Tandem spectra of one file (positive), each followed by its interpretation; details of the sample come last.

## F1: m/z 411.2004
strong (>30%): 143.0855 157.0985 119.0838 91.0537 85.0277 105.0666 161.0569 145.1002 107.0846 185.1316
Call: Ion C21H31O8+, likely [M+H]+ of C21H30O8; structure open. Much of the strong signal is not assigned to this ion. tR 12.4 min.

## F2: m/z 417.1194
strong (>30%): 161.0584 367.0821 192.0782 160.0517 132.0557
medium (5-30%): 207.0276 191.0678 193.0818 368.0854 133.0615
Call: [M+H]+ of C21H20O9; a weak lead is Cleomiscosin C, COc1cc(C2Oc3c(OC)cc4ccc(=O)oc4c3OC2CO)cc(OC)c1O or something close to it. Likely class: Coumarinolignans. Estimated probability 0.52. tR 12.4 min.
Fragment ions: 132.0557 = C9H8O+•; 160.0517 = C10H8O2+•; 161.0584 = C10H9O2+; 191.0678 = C11H11O3+; 192.0782 = C11H12O3+•; 207.0276 = C10H7O5+; 367.0821 = C20H15O7+ (loss of CH6O2)
Chance of each structure for C21H20O9 [M+H]+: Cleomiscosin C, COc1cc(C2Oc3c(OC)cc4ccc(=O)oc4c3OC2CO)cc(OC)c1O (0.12); Clemiscosin D, COc1cc(C2Oc3c(c(OC)cc4ccc(=O)oc34)OC2CO)cc(OC)c1O (0.10); Aleuritin, COc1cc(C2Oc3c(OC)cc4oc(=O)ccc4c3OC2CO)cc(OC)c1O (0.04); other (0.74)

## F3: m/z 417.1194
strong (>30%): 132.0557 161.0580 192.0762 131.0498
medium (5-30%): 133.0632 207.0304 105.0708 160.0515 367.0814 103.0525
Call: [M+H]+ of C21H20O9; a weak lead is Cleomiscosin C, COc1cc(C2Oc3c(OC)cc4ccc(=O)oc4c3OC2CO)cc(OC)c1O or something close to it. Likely class: Coumarinolignans. Estimated probability 0.52. tR 12.5 min.
Fragment ions: 103.0525 = C8H7+; 131.0498 = C9H7O+; 132.0557 = C9H8O+•; 133.0632 = C9H9O+; 160.0515 = C10H8O2+•; 161.0580 = C10H9O2+; 192.0762 = C11H12O3+•; 367.0814 = C20H15O7+ (loss of CH6O2)
Chance of each structure for C21H20O9 [M+H]+: Cleomiscosin C, COc1cc(C2Oc3c(OC)cc4ccc(=O)oc4c3OC2CO)cc(OC)c1O (0.36); Clemiscosin D, COc1cc(C2Oc3c(c(OC)cc4ccc(=O)oc34)OC2CO)cc(OC)c1O (0.20); COc1cc2ccc(=O)oc2c2c1OC(CO)C(c1ccc(O)c(OC)c1OC)O2 (0.03); other (0.41)

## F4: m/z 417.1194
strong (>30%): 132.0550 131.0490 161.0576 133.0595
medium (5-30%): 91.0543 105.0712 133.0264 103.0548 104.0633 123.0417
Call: Composition C21H21O9+; not identified further. A better scan would help confirm this. tR 12.5 min.

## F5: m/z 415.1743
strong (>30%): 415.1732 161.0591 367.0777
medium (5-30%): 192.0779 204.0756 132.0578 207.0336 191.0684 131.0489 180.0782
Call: Best ion formula, uncertain: C23H27O7+. tR 12.5 min.

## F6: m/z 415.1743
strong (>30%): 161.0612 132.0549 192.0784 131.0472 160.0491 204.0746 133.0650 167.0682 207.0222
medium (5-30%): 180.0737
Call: Unassigned. tR 12.5 min.

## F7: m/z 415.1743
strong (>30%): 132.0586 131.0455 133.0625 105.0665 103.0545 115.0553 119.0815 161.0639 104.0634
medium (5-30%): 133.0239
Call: By mass alone: 103.0545 C8H7+. tR 12.5 min.

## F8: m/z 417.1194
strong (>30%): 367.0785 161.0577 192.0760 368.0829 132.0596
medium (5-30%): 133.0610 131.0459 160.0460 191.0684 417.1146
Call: [M+H]+ of C21H20O9; a weak lead is Cleomiscosin C, COc1cc(C2Oc3c(OC)cc4ccc(=O)oc4c3OC2CO)cc(OC)c1O or something close to it. Likely class: Coumarinolignans. A better scan would help confirm this. Estimated probability 0.52. tR 12.5 min.
Fragment ions: 161.0577 = C10H9O2+; 191.0684 = C11H11O3+; 192.0760 = C11H12O3+•; 367.0785 = C20H15O7+ (loss of CH6O2); 417.1146 = precursor
Chance of each structure for C21H20O9 [M+H]+: Cleomiscosin C, COc1cc(C2Oc3c(OC)cc4ccc(=O)oc4c3OC2CO)cc(OC)c1O (0.39); Clemiscosin D, COc1cc(C2Oc3c(c(OC)cc4ccc(=O)oc34)OC2CO)cc(OC)c1O (0.18); COc1cc2ccc(=O)oc2c2c1OC(CO)C(c1ccc(O)c(OC)c1OC)O2 (0.03); other (0.40)

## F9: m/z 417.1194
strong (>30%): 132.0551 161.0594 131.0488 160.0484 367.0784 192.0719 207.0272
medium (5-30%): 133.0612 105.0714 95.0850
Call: Ion C21H21O9+, likely [M+H]+ of C21H20O9; structure open. A better scan would help confirm this. Estimated probability 0.79. tR 12.5 min.
Fragment ions: 95.0850 = C7H11+; 131.0488 = C9H7O+; 132.0551 = C9H8O+•; 161.0594 = C10H9O2+; 207.0272 = C10H7O5+; 367.0784 = C20H15O7+ (loss of CH6O2)
Chance of each structure for C21H20O9 [M+H]+: Cleomiscosin C, COc1cc(C2Oc3c(OC)cc4ccc(=O)oc4c3OC2CO)cc(OC)c1O (0.17); Clemiscosin D, COc1cc(C2Oc3c(c(OC)cc4ccc(=O)oc34)OC2CO)cc(OC)c1O (0.07); Aleuritin, COc1cc(C2Oc3c(OC)cc4oc(=O)ccc4c3OC2CO)cc(OC)c1O (0.03); other (0.73)

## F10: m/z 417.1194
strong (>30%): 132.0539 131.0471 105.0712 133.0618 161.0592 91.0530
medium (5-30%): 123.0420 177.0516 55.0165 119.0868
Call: Best ion formula, uncertain: C21H21O9+. A better scan would help confirm this. Much of the strong signal is not assigned to this ion. tR 12.5 min.

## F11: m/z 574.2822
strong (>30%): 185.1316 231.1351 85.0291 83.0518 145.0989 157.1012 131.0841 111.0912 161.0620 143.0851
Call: Best ion formula, uncertain: C27H44NO12+. tR 12.5 min.

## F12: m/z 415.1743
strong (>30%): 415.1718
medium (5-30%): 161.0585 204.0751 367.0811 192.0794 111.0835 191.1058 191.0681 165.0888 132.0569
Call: Best ion formula, uncertain: C23H27O7+. tR 12.6 min.

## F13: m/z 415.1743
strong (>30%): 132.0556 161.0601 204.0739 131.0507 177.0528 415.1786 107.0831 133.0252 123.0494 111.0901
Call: Unknown. tR 12.6 min.

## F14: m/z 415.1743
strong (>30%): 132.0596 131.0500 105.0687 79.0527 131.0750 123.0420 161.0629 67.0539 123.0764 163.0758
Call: By mass alone: 67.0539 C5H7+. tR 12.6 min.

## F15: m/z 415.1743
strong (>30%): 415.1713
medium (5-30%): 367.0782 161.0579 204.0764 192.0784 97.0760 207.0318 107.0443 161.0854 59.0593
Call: By mass alone: 97.0760 C5H9N2+, 59.0593 C2H7N2+. tR 12.6 min.

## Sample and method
Source: Sarcandra hainanensis
MS platform: 6520B Q-TOF LC/MS
Sample metadata: material: plant extract
Title: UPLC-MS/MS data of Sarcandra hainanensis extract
